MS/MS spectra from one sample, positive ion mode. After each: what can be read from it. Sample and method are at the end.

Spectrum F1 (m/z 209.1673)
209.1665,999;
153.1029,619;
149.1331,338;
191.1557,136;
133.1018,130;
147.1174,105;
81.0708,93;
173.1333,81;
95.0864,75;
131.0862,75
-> Neutral losses: H2O to 191.1557. Fragments with one fitting formula: 153.1029 C8H13N2O+, 149.1331 C11H17+, 147.1174 C11H15+, 133.1018 C10H13+, 95.0864 C7H11+, 81.0708 C6H9+. RT 292 s.

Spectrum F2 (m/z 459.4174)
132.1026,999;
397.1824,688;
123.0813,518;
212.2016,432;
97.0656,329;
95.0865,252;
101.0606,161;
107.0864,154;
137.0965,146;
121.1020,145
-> Fragments with one fitting formula: 137.0965 C9H13O+, 132.1026 C6H14NO2+, 123.0813 C8H11O+, 121.1020 C9H13+, 107.0864 C8H11+, 101.0606 C5H9O2+, 97.0656 C6H9O+, 95.0865 C7H11+. RT 301 s.

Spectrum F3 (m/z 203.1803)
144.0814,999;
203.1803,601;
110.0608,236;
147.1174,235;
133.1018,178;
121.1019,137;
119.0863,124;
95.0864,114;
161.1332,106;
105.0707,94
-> Composition C15H23+; not identified further. RT 288 s.

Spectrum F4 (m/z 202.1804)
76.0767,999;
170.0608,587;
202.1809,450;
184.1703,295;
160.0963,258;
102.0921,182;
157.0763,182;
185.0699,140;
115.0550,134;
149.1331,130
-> Ion C11H24NO2+, likely [M+H]+ of C11H23NO2; structure open. RT 296 s.
Chance of each structure for C11H23NO2 [M+H]+: N-(2-hydroxypropyl)octanamide, CCCCCCCC(=O)NCC(C)O 37%; none of these 63%
Peaks: 202.1809 = C11H24NO2+ (precursor); 184.1703 = C11H22NO+ (loss of H2O); 149.1331 = C11H17+ (loss of 2 H2O + NH3); 102.0921 = C5H12NO+; 76.0767 = C3H10NO+

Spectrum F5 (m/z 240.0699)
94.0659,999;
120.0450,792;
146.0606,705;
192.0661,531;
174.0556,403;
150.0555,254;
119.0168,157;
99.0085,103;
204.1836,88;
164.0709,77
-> Tentatively Thiobutacin, CSC(CC(=O)c1ccccc1N)C(=O)O (C11H13NO3S, [M+H]+). RT 294 s.
Chance of each structure for C11H13NO3S [M+H]+: Thiobutacin, CSC(CC(=O)c1ccccc1N)C(=O)O 66%; 4-anilino-2-methylsulfanyl-4-oxobutanoic acid, CSC(CC(=O)Nc1ccccc1)C(=O)O 6%; none of these 28%
Peaks: 192.0661 = C10H10NO3+ (loss of CH4S); 174.0556 = C10H8NO2+ (loss of CH6OS); 164.0709 = C9H10NO2+ (loss of C2H4OS); 150.0555 = C8H8NO2+ (loss of C3H6OS); 146.0606 = C9H8NO+ (loss of C2H6O2S); 120.0450 = C7H6NO+; 119.0168 = C4H7O2S+; 99.0085 = C4H3O3+; 94.0659 = C6H8N+

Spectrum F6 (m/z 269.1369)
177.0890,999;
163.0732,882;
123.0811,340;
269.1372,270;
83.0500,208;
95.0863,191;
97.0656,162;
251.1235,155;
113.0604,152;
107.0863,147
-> Tentative composition C12H22NaO5+. This spectrum alone may not be enough to confirm it. RT 280 s.
Peaks: 269.1372 = C12H22NaO5+ (precursor); 177.0890 = C9H14NaO2+ (loss of C3H8O3); 163.0732 = C8H12NaO2+; 123.0811 = C8H11O+; 113.0604 = C6H9O2+; 107.0863 = C8H11+; 97.0656 = C6H9O+; 95.0863 = C7H11+; 83.0500 = C5H7O+

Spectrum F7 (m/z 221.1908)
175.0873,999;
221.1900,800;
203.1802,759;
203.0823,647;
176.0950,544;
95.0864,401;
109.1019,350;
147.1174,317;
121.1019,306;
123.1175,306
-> Ion C15H25O+, likely [M+H]+ of C15H24O; structure open. RT 285 s.
Peaks: 221.1900 = C15H25O+ (precursor); 203.1802 = C15H23+ (loss of H2O); 147.1174 = C11H15+ (loss of C4H10O); 123.1175 = C9H15+ (loss of C6H10O); 121.1019 = C9H13+; 109.1019 = C8H13+; 95.0864 = C7H11+

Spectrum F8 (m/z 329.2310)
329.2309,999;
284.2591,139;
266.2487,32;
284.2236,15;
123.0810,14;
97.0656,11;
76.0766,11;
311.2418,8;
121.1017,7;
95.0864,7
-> Fragments with one fitting formula: 123.0810 C8H11O+, 121.1017 C9H13+, 97.0656 C6H9O+, 95.0864 C7H11+, 76.0766 C3H10NO+. RT 287 s.

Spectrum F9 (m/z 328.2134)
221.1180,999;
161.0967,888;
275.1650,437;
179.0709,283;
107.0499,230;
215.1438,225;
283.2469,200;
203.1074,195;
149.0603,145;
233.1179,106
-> Composition C17H30NO5+; not identified further. RT 294 s.
Peaks: 275.1650 = C17H23O3+ (loss of 2 H2O + NH3); 233.1179 = C14H17O3+ (loss of C3H13NO2); 215.1438 = C15H19O+; 179.0709 = C10H11O3+; 161.0967 = C11H13O+; 149.0603 = C9H9O2+; 107.0499 = C7H7O+

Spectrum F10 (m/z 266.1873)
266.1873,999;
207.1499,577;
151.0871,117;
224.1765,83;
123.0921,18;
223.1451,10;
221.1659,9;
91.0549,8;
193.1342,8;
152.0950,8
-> Tentative composition C14H24N3O2+. RT 281 s.
Chance of each structure for C14H23N3O2 [M+H]+: Streptopyrazinone C, CCC(C)c1ncc(CCCCNC(C)=O)[nH]c1=O 17%; Streptopyrazinone B, CC(=O)NCCCCc1cnc(CC(C)C)c(=O)[nH]1 16%; none of these 67%
Peaks: 266.1873 = C14H24N3O2+ (precursor); 224.1765 = C12H22N3O+ (loss of C2H2O); 207.1499 = C12H19N2O+ (loss of C2H5NO); 151.0871 = C8H11N2O+

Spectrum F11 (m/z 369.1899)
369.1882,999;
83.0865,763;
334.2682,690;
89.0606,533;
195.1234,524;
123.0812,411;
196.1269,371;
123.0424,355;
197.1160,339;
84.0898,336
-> Ion C17H30NaO7+, likely [M+Na]+ of C17H30O7; structure open. Another ion of the same compound would help confirm this. RT 292 s.
Peaks: 369.1882 = C17H30NaO7+ (precursor); 197.1160 = C9H18NaO3+; 195.1234 = C8H19O5+; 123.0812 = C8H11O+; 123.0424 = C5H8NaO2+; 89.0606 = C4H9O2+; 83.0865 = C6H11+

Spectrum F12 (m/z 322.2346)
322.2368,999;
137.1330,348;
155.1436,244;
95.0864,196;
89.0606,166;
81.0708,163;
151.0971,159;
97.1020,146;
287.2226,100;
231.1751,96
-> Fragments with one fitting formula: 155.1436 C10H19O+, 137.1330 C10H17+, 97.1020 C7H13+, 95.0864 C7H11+, 89.0606 C4H9O2+, 81.0708 C6H9+. RT 307 s.

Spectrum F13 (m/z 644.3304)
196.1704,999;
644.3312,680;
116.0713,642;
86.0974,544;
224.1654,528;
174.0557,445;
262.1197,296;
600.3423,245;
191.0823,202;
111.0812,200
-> Neutral losses: CO2 to 600.3423. Fragments with one fitting formula: 116.0713 C5H10NO2+, 111.0812 C7H11O+, 86.0974 C5H12N+. RT 307 s.

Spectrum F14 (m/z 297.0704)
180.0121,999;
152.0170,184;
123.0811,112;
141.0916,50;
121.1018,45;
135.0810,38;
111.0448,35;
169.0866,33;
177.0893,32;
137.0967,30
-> Tentative composition C16H13N2O2S+. RT 293 s.
Peaks: 180.0121 = C8H6NO2S+; 152.0170 = C7H6NOS+

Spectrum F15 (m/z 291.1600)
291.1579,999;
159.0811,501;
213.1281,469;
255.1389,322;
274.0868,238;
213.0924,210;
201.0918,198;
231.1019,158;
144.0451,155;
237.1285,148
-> Neutral losses: 2 H2O to 255.1389, 3 H2O to 237.1285. Candidate ion formulas, none certain: C17H23O4+, score 0.83. If right, neutral C17H22O4, [M+H]+. Assuming C17H23O4+: assigned ions: 255.1389 C17H19O2+, 237.1285 C17H17O+, 231.1019 C14H15O3+, 213.1281 C15H17O+, 213.0924 C14H13O2+, 201.0918 C13H13O2+, 159.0811 C11H11O+. RT 282 s.

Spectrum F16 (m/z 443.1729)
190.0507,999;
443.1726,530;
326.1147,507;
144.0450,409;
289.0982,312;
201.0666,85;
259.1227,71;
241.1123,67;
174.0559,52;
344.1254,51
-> Tentative composition C25H23N4O4+. RT 286 s.
Peaks: 443.1726 = C25H23N4O4+ (precursor); 326.1147 = C17H16N3O4+; 289.0982 = C18H13N2O2+; 201.0666 = C11H9N2O2+; 190.0507 = C10H8NO3+; 174.0559 = C10H8NO2+; 144.0450 = C9H6NO+

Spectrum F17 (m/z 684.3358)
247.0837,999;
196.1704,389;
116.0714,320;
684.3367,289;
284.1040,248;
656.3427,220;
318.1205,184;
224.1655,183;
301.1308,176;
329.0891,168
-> Neutral losses: CO to 656.3427. Fragments with one fitting formula: 116.0714 C5H10NO2+. RT 301 s.

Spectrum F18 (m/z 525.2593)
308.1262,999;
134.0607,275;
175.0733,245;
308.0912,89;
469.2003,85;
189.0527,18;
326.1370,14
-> Tentative composition C25H33N8O5+. RT 282 s.
Chance of each structure: COC(=O)C(CCC(=O)OC(C)(C)C)NC(=O)c1ccc(N(C)Cc2cnc3nc(N)nc(N)c3n2)cc1 as [M+H]+ 10%; COC(=O)CCC(NC(=O)c1ccc(N(C)Cc2cnc3nc(N)nc(N)c3n2)cc1)C(=O)OC(C)(C)C as [M+H]+ 10%; CN(Cc1cnc2nc(N)nc(N)c2n1)c1ccc(C(=O)NC(CCCCCCCC(=O)O)C(=O)O)cc1 as [M+H]+ 8%; CCOC(=O)CCCC(NC(=O)c1ccc(N(C)Cc2cnc3nc(N)nc(N)c3n2)cc1)C(=O)OCC as [M+H]+ (in silico) 8%; CN(Cc1cnc2nc(N)nc(N)c2n1)c1ccc(C(=O)C=C(CCC(=O)O)C(=O)OC(C)(C)C)cc1 as [M+NH4]+ 5%; none of these 59%
Peaks: 308.0912 = C14H10N7O2+; 175.0733 = C7H7N6+; 134.0607 = C8H8NO+

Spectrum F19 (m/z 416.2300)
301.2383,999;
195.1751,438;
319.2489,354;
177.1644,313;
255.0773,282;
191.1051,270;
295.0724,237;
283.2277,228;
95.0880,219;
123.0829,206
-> No confident match or formula. RT 308 s.

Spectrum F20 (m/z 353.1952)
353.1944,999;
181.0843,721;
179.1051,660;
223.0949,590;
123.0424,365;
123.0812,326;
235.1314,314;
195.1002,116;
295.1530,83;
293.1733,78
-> Ion C17H30NaO6+, likely [M+Na]+ of C17H30O6; structure open. RT 292 s.
Peaks: 353.1944 = C17H30NaO6+ (precursor); 295.1530 = C14H24NaO5+ (loss of C3H6O); 293.1733 = C15H26NaO4+ (loss of C2H4O2); 235.1314 = C12H20NaO3+; 223.0949 = C10H16NaO4+; 195.1002 = C9H16NaO3+; 181.0843 = C8H14NaO3+; 179.1051 = C9H16NaO2+; 123.0812 = C8H11O+; 123.0424 = C5H8NaO2+

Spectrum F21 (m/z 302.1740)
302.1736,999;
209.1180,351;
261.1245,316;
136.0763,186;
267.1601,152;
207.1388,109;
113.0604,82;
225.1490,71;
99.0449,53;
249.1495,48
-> Tentative composition C16H25NNaO3+. RT 284 s.
Peaks: 302.1736 = C16H25NNaO3+ (precursor); 249.1495 = C15H21O3+ (loss of CH4NNa); 225.1490 = C13H21O3+ (loss of C3H4NNa); 209.1180 = C12H17O3+ (loss of C4H8NNa); 207.1388 = C13H19O2+ (loss of C3H6NNaO); 136.0763 = C8H10NO+; 113.0604 = C6H9O2+; 99.0449 = C5H7O2+

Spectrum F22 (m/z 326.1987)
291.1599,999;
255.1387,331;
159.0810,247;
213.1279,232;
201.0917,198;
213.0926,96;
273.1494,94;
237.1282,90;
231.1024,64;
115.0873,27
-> Candidate ion formulas, none certain: C17H28NO5+, score 0.36. RT 281 s.

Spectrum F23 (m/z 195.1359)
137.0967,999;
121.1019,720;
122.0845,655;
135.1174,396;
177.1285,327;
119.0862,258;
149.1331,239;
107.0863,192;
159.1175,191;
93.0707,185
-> Fragments with one fitting formula: 137.0967 C9H13O+, 121.1019 C9H13+, 119.0862 C9H11+. RT 292 s.

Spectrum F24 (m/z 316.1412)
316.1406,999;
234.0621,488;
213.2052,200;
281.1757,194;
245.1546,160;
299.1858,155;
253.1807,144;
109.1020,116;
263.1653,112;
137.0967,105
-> Fragments with one fitting formula: 137.0967 C9H13O+, 109.1020 C8H13+. RT 301 s.

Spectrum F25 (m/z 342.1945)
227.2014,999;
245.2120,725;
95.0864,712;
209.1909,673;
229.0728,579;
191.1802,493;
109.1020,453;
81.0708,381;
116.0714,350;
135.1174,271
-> Fragments with one fitting formula: 135.1174 C10H15+, 116.0714 C5H10NO2+, 109.1020 C8H13+, 95.0864 C7H11+, 81.0708 C6H9+. RT 296 s.

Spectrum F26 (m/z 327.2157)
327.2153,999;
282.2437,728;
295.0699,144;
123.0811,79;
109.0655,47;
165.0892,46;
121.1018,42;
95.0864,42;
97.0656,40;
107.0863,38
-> Fragments with one fitting formula: 123.0811 C8H11O+, 121.1018 C9H13+, 109.0655 C7H9O+, 107.0863 C8H11+, 97.0656 C6H9O+, 95.0864 C7H11+. RT 300 s.

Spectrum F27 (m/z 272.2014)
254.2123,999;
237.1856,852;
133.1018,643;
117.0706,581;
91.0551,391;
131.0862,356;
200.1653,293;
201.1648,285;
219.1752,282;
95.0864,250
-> Tentative composition C18H26NO+. Another ion of the same compound would help confirm this. RT 286 s.
Peaks: 219.1752 = C15H23O+ (loss of C3H3N); 201.1648 = C15H21+ (loss of C3H5NO); 133.1018 = C10H13+; 131.0862 = C10H11+; 117.0706 = C9H9+; 95.0864 = C7H11+; 91.0551 = C7H7+

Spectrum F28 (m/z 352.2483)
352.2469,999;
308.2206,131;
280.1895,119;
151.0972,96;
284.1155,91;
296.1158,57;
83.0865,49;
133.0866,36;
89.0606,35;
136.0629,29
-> Fragments with one fitting formula: 151.0972 C6H15O4+, 133.0866 C6H13O3+, 89.0606 C4H9O2+, 83.0865 C6H11+. RT 287 s.

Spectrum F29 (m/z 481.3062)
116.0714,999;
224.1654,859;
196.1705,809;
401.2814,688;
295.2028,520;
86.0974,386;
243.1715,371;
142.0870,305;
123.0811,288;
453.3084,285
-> Fragments with one fitting formula: 142.0870 C7H12NO2+, 123.0811 C8H11O+, 116.0714 C5H10NO2+, 86.0974 C5H12N+. RT 307 s.

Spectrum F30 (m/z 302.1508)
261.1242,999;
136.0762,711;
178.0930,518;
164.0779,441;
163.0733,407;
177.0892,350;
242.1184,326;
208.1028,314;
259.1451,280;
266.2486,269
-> Tentative composition C16H20N3O3+. RT 296 s.
Peaks: 261.1242 = C14H17N2O3+ (loss of C2H3N); 259.1451 = C15H19N2O2+ (loss of HNCO); 242.1184 = C15H16NO2+ (loss of CH4N2O); 136.0762 = C8H10NO+

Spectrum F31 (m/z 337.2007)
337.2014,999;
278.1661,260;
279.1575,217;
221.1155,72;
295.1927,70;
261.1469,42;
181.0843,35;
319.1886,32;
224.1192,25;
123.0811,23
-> Fragments with one fitting formula: 123.0811 C8H11O+. RT 291 s.

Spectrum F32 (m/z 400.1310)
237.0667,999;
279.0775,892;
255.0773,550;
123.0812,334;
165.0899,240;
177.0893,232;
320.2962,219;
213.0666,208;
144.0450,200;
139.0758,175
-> Candidate ion formulas, none certain: C23H18N3O4+, score 0.90. If right, neutral C23H17N3O4, [M+H]+. Assuming C23H18N3O4+: assigned ions: 279.0775 C16H11N2O3+, 255.0773 C14H11N2O3+, 237.0667 C14H9N2O2+, 213.0666 C12H9N2O2+, 144.0450 C9H6NO+. RT 304 s.

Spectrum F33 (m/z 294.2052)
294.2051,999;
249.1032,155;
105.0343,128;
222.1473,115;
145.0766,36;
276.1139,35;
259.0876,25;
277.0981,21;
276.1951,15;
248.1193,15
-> Tentative composition C15H29NNaO3+. RT 286 s.

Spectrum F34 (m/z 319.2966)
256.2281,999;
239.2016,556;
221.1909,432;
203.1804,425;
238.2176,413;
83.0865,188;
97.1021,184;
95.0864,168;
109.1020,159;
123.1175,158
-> Tentative composition C17H39N2O3+. Another ion of the same compound would help confirm this. RT 288 s.
Peaks: 256.2281 = C15H30NO2+ (loss of C2H9NO); 238.2176 = C15H28NO+ (loss of C2H11NO2); 123.1175 = C9H15+; 109.1020 = C8H13+; 97.1021 = C7H13+; 95.0864 = C7H11+; 83.0865 = C6H11+

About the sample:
Listed for the study as a whole: Epicoccum, Bacillus
Mass spectrometer: Q Exactive
Study design: Crude extracts of fungal and bacterial strains isolated from citrus trees under high citrus greening (HLB) pressure were profiled by LC-MS. All strains inhibited Liberibacter crescens in vitro. The design has no replicated comparison groups.
Preparation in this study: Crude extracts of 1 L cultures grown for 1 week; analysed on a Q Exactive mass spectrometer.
Material: crude extract of culture
Time: 1 week
Study: Florida Citrus Strains crude extracts - 02212020
Keywords: citrus
